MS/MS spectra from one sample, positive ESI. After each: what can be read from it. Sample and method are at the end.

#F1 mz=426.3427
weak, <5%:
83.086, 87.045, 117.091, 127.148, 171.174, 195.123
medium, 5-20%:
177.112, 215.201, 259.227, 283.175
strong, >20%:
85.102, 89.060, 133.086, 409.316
[M+NH4]+ of C21H44O7; best candidate, uncertain: CCCCCCCCCOCCOCCOCCOCCOCCOCCO. Likely class: Organooxygen compounds. Estimated probability 0.66. RT = 601 s.
Peak formulas, by exact mass: 409.316: C21H45O7+; 283.175: C12H27O7+; 215.201: C13H27O2+; 177.112: C8H17O4+; 133.086: C6H13O3+; 89.060: C4H9O2+; 85.102: C6H13+
Ranked candidates for C21H44O7 [M+NH4]+: CCCCCCCCCOCCOCCOCCOCCOCCOCCO (66%); not listed (34%)

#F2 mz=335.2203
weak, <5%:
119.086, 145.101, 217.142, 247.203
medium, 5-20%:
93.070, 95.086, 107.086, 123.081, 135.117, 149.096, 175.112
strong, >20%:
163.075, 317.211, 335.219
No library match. No confident formula. Mass differences fit H2O to 317.211. Small ions: 145.101 C11H13+, 135.117 C10H15+, 123.081 C8H11O+, 119.086 C9H11+, 107.086 C8H11+, 95.086 C7H11+, 93.070 C7H9+. RT = 585 s

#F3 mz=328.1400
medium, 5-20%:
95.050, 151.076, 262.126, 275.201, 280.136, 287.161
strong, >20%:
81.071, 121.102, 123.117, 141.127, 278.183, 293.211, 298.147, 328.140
Best ion formula, uncertain: C16H26NO2S2+. This ion alone may not settle the call. Estimated probability 0.79. RT = 595 s.
Peak formulas, by exact mass: 328.140: C16H26NO2S2+ (precursor); 280.136: C15H22NO2S+; 151.076: C9H11O2+; 141.127: C9H17O+; 123.117: C9H15+; 121.102: C9H13+; 95.050: C6H7O+; 81.071: C6H9+

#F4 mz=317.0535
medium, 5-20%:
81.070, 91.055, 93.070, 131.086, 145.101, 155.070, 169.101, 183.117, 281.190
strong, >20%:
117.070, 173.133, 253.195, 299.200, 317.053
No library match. No confident formula. Small ions: 155.070 C8H11O3+, 93.070 C7H9+, 91.055 C7H7+, 81.070 C6H9+. RT = 622 s

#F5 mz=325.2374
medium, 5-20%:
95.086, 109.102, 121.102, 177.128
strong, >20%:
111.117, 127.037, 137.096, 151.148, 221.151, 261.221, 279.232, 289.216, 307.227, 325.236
C19H33O4+; most likely C19H32O4 as [M+H]+. No structure assigned. Estimated probability 0.86. RT = 599 s.
Peak formulas, by exact mass: 325.236: C19H33O4+ (precursor); 307.227: C19H31O3+; 289.216: C19H29O2+; 279.232: C18H31O2+; 261.221: C18H29O+; 177.128: C12H17O+; 151.148: C11H19+; 137.096: C9H13O+; 121.102: C9H13+; 111.117: C8H15+; 109.102: C8H13+; 95.086: C7H11+

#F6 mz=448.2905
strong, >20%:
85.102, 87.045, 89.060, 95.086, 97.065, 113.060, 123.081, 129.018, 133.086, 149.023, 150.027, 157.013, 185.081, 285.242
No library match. No confident formula. Small ions: 157.013 C6H5O5+, 149.023 C8H5O3+, 133.086 C6H13O3+, 129.018 C5H5O4+, 123.081 C8H11O+, 113.060 C6H9O2+, 97.065 C6H9O+, 95.086 C7H11+, 89.060 C4H9O2+, 87.045 C4H7O2+, 85.102 C6H13+. RT = 649 s

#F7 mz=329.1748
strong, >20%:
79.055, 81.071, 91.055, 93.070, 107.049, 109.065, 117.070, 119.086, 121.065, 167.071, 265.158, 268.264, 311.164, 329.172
Ion formula C20H25O4+; adduct and structure open. Estimated probability 1.00. RT = 607 s.
Peak formulas, by exact mass: 329.172: C20H25O4+ (precursor); 311.164: C20H23O3+; 167.071: C9H11O3+; 121.065: C8H9O+; 119.086: C9H11+; 117.070: C9H9+; 109.065: C7H9O+; 107.049: C7H7O+; 93.070: C7H9+; 91.055: C7H7+; 81.071: C6H9+; 79.055: C6H7+
Ranked candidates for C20H24O4 [M+H]+: Crocetin, CC(C=CC=C(C)C(=O)O)=CC=CC=C(C)C=CC=C(C)C(=O)O (23%); not listed (77%)

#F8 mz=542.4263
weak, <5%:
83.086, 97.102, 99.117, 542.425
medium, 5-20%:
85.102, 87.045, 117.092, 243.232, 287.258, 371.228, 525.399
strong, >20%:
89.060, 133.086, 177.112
Tentatively CCCCCCCCCCCOCCOCCOCCOCCOCCOCCOCCOCCO or a related isomer (C27H56O9, [M+NH4]+). Estimated probability 0.52. RT = 637 s.
Peak formulas, by exact mass: 542.425: C27H60NO9+ (precursor); 371.228: C16H35O9+; 287.258: C17H35O3+; 243.232: C15H31O2+; 177.112: C8H17O4+; 133.086: C6H13O3+; 117.092: C6H13O2+; 97.102: C7H13+; 89.060: C4H9O2+; 87.045: C4H7O2+; 85.102: C6H13+
Ranked candidates for C27H56O9 [M+NH4]+: CCCCCCCCCCCOCCOCCOCCOCCOCCOCCOCCOCCO (52%); not listed (48%)

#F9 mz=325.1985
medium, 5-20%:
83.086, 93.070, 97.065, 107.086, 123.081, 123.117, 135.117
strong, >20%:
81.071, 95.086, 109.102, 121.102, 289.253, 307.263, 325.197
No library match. No confident formula. Small ions: 135.117 C10H15+, 123.117 C9H15+, 123.081 C8H11O+, 121.102 C9H13+, 109.102 C8H13+, 107.086 C8H11+, 97.065 C6H9O+, 95.086 C7H11+, 93.070 C7H9+, 83.086 C6H11+, 81.071 C6H9+. RT = 649 s

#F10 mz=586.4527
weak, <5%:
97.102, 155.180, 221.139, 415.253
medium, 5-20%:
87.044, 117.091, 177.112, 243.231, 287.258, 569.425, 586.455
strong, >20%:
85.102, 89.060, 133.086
Tentatively CCCCCCCCCCCOCCOCCOCCOCCOCCOCCOCCOCCOCCO or a related isomer (C29H60O10, [M+NH4]+). Likely class: Organooxygen compounds. Estimated probability 0.59. RT = 636 s.
Peak formulas, by exact mass: 586.455: C29H64NO10+ (precursor); 287.258: C17H35O3+; 221.139: C10H21O5+; 177.112: C8H17O4+; 133.086: C6H13O3+; 117.091: C6H13O2+; 89.060: C4H9O2+; 87.044: C4H7O2+; 85.102: C6H13+
Ranked candidates for C29H60O10 [M+NH4]+: CCCCCCCCCCCOCCOCCOCCOCCOCCOCCOCCOCCOCCO (59%); not listed (41%)

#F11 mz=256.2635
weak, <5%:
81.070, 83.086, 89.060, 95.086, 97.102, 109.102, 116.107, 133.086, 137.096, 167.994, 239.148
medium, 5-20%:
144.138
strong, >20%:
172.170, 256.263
Best ion formula, uncertain: C16H34NO+. This spectrum alone may not be enough to confirm it. Estimated probability 0.77. RT = 640 s.
Peak formulas, by exact mass: 256.263: C16H34NO+ (precursor); 172.170: C10H22NO+; 144.138: C8H18NO+; 116.107: C6H14NO+; 109.102: C8H13+; 97.102: C7H13+; 95.086: C7H11+; 83.086: C6H11+; 81.070: C6H9+
Ranked candidates for C16H33NO [M+H]+: Palmitamide, CCCCCCCCCCCCCCCC(N)=O (19%); N-ethyltetradecanamide, CCCCCCCCCCCCCC(=O)NCC (3%); not listed (78%)

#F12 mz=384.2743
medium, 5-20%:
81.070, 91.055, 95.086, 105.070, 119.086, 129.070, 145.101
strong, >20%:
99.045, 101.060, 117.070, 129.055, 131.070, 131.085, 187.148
Probably FA 20:4;O3 methyl ester, C21H34O5, as [M+NH4]+. Estimated probability 0.71. RT = 558 s.
Peak formulas, by exact mass: 187.148: C14H19+; 145.101: C11H13+; 131.085: C10H11+; 131.070: C6H11O3+; 129.070: C10H9+; 129.055: C6H9O3+; 119.086: C9H11+; 117.070: C9H9+; 105.070: C8H9+; 101.060: C5H9O2+; 99.045: C5H7O2+; 95.086: C7H11+; 91.055: C7H7+; 81.070: C6H9+

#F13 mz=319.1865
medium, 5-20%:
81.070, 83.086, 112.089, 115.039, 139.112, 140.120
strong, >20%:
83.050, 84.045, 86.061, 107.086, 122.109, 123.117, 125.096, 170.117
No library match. Formula candidates: C14H27N2O6+ (90% of fragment height); C15H31N2OS2+ (83% of fragment height). If right, neutral C14H26N2O6, [M+H]+. Under C14H27N2O6+: main product ions: 170.117 C9H16NO2+, 139.112 C9H15O+, 125.096 C8H13O+, 123.117 C9H15+, 115.039 C5H7O3+, 107.086 C8H11+, 86.061 C4H8NO+, 84.045 C4H6NO+, 83.086 C6H11+, 83.050 C5H7O+, 81.070 C6H9+. RT = 584 s

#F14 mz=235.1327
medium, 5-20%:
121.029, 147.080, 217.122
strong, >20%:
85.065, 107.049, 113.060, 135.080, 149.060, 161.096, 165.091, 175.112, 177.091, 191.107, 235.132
C14H19O3+; most likely C14H18O3 as [M+H]+. No structure assigned. Estimated probability 0.75. RT = 545 s.
Peak formulas, by exact mass: 235.132: C14H19O3+ (precursor); 217.122: C14H17O2+; 191.107: C12H15O2+; 177.091: C11H13O2+; 175.112: C12H15O+; 165.091: C10H13O2+; 161.096: C11H13O+; 149.060: C9H9O2+; 147.080: C10H11O+; 135.080: C9H11O+; 121.029: C7H5O2+; 113.060: C6H9O2+; 107.049: C7H7O+; 85.065: C5H9O+

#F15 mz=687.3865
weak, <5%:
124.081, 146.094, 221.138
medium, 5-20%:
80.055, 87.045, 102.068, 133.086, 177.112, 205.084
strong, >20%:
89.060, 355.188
Best ion formula, uncertain: C40H56NaO8+. Estimated probability 0.65. RT = 560 s.
Peak formulas, by exact mass: 355.188: C20H28NaO4+; 205.084: C10H14NaO3+; 87.045: C4H7O2+

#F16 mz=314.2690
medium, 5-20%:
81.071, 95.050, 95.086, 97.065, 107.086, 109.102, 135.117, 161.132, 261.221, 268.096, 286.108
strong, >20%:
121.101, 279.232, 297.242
C18H36NO3+; most likely C18H32O3 as [M+NH4]+. No structure assigned. Estimated probability 0.96. RT = 634 s.
Peak formulas, by exact mass: 279.232: C18H31O2+; 261.221: C18H29O+; 161.132: C12H17+; 135.117: C10H15+; 121.101: C9H13+; 109.102: C8H13+; 107.086: C8H11+; 97.065: C6H9O+; 95.086: C7H11+; 95.050: C6H7O+; 81.071: C6H9+

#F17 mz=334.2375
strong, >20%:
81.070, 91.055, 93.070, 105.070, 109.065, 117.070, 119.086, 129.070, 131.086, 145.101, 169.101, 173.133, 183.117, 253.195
C20H32NO3+; most likely C20H28O3 as [M+NH4]+. No structure assigned. Estimated probability 0.83. RT = 623 s.
Peak formulas, by exact mass: 253.195: C19H25+; 183.117: C14H15+; 173.133: C13H17+; 169.101: C13H13+; 145.101: C11H13+; 131.086: C10H11+; 129.070: C10H9+; 119.086: C9H11+; 117.070: C9H9+; 109.065: C7H9O+; 105.070: C8H9+; 93.070: C7H9+; 91.055: C7H7+; 81.070: C6H9+

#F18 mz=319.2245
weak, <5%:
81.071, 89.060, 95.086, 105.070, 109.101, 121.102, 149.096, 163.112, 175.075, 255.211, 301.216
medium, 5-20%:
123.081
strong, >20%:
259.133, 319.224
Ion formula C18H32NaO3+; adduct and structure open. This ion alone may not settle the call. RT = 633 s

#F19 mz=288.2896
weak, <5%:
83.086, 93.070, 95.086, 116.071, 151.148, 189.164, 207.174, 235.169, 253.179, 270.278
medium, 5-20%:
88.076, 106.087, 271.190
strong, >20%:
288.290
Ion formula C17H38NO2+; adduct and structure open. RT = 561 s

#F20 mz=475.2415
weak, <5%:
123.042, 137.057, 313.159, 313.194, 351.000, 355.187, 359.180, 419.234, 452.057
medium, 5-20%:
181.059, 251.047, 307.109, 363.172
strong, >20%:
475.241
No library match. Formula candidates: C23H36N2NaO7+ (56% of fragment height). RT = 558 s

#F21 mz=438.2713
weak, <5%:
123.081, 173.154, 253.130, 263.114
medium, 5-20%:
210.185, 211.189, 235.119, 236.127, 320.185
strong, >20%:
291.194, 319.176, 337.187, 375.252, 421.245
C21H36N5O5+; most likely C21H32N4O5 as [M+NH4]+. No structure assigned. Estimated probability 0.79. RT = 613 s.
Peak formulas, by exact mass: 421.245: C21H33N4O5+; 337.187: C16H25N4O4+; 319.176: C16H23N4O3+; 291.194: C16H25N3O2+•; 263.114: C12H15N4O3+; 210.185: C13H24NO+
Ranked candidates for C21H32N4O5 [M+NH4]+: CC(C)(C)C(=O)Nc1cc(NC(=O)C(C)(C)C)c([N+](=O)[O-])cc1NC(=O)C(C)(C)C (in silico) (20%); not listed (80%)

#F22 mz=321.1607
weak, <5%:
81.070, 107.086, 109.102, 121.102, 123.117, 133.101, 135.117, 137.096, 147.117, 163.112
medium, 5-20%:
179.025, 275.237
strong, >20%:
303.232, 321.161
Ion formula C15H26N2NaO2S+; adduct and structure open. This ion alone may not settle the call. RT = 571 s

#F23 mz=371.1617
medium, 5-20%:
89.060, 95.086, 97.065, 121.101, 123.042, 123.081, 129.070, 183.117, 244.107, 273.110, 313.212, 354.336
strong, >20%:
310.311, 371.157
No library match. No confident formula. Small ions: 129.070 C10H9+, 123.081 C8H11O+, 121.101 C9H13+, 97.065 C6H9O+, 95.086 C7H11+, 89.060 C4H9O2+. RT = 559 s

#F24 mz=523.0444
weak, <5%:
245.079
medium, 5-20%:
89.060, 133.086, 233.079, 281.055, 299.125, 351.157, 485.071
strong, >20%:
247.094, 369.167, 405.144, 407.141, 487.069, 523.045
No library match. No confident formula. Mass differences fit HCl to 487.069. Small ions: 133.086 C6H13O3+, 89.060 C4H9O2+. RT = 555 s

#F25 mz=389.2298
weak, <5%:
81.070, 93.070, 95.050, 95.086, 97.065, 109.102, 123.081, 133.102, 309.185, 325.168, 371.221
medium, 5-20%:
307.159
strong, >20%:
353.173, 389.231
Best ion formula, uncertain: C21H34NaO5+. This ion alone may not settle the call. RT = 586 s

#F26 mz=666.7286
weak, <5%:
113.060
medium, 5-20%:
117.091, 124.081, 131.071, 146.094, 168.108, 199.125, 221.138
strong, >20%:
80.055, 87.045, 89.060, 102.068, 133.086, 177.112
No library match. No confident formula. Small ions: 133.086 C6H13O3+, 131.071 C6H11O3+, 117.091 C6H13O2+, 89.060 C4H9O2+, 87.045 C4H7O2+. RT = 567 s

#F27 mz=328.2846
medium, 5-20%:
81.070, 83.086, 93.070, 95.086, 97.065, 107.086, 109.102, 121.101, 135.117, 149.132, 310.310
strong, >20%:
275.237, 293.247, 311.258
A weak lead: FA 19:2;O, C19H34O3, [M+NH4]+. Estimated probability 0.51. RT = 645 s.
Peak formulas, by exact mass: 293.247: C19H33O2+; 275.237: C19H31O+; 149.132: C11H17+; 135.117: C10H15+; 121.101: C9H13+; 109.102: C8H13+; 107.086: C8H11+; 97.065: C6H9O+; 95.086: C7H11+; 93.070: C7H9+; 83.086: C6H11+; 81.070: C6H9+

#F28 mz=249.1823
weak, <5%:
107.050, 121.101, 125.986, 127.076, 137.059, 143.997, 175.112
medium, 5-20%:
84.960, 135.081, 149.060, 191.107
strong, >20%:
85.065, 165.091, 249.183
Ion formula C14H26NaO2+; adduct and structure open. This ion alone may not settle the call. RT = 583 s

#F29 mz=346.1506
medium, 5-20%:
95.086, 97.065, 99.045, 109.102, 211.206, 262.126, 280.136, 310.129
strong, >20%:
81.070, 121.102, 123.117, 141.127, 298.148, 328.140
C16H28NO3S2+; most likely C16H27NO3S2 as [M+H]+. No structure assigned. Estimated probability 0.73. RT = 595 s.
Peak formulas, by exact mass: 328.140: C16H26NO2S2+; 298.148: C15H24NO3S+; 211.206: C14H27O+; 141.127: C9H17O+; 123.117: C9H15+; 121.102: C9H13+; 109.102: C8H13+; 99.045: C5H7O2+; 97.065: C6H9O+; 95.086: C7H11+; 81.070: C6H9+

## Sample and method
Source: Pseudo-nitzschia multiseries
Acquired on: Q Exactive
Study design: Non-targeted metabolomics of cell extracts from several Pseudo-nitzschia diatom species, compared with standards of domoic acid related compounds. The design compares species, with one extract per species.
This injection: extract: 20% methanol; method: Q Exactive, positive mode, top5 DDA; material: cell extract
Study: Pseudonitzschia Cell Extracts 191228
